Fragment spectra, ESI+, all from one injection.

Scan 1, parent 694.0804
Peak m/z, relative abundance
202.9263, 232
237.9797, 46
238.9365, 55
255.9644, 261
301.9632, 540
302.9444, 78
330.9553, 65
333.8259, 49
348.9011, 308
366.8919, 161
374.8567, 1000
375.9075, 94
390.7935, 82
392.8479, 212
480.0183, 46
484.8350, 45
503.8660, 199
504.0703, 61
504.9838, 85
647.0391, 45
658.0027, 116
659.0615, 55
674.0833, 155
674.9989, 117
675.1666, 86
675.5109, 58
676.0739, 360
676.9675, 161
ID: Likely inorganic or metal-containing ion. Estimated probability 0.65. Retention 7.4 min.

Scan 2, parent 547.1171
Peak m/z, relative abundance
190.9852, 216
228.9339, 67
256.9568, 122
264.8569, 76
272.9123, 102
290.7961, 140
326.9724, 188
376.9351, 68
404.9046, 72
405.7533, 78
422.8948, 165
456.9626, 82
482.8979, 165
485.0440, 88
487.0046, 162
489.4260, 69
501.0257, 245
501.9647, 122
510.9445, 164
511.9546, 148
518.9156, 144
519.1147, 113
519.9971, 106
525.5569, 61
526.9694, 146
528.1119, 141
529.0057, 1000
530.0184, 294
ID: Likely inorganic or metal-containing ion. Estimated probability 0.65. Retention 8.8 min.

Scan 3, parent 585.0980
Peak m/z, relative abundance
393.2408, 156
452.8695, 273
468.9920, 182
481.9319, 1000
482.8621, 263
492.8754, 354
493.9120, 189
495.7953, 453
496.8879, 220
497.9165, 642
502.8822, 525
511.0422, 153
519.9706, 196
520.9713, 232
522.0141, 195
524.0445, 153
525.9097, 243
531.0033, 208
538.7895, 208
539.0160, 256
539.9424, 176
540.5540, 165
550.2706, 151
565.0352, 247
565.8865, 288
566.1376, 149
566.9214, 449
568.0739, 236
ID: Likely inorganic or metal-containing ion. Estimated probability 0.65. Retention 3.6 min.

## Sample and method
Species: Fungi
MS platform: amaZon X
Study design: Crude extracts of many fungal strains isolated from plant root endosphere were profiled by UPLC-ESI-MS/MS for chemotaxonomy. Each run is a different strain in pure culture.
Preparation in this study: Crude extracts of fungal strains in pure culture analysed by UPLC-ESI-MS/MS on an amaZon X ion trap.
This injection: material: crude extract of pure fungal culture; method: UPLC-ESI-MS/MS, amaZon X; setting: root endosphere isolate
Data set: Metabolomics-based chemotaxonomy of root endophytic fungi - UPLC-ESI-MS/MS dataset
Keywords: Endophytes, Fungi
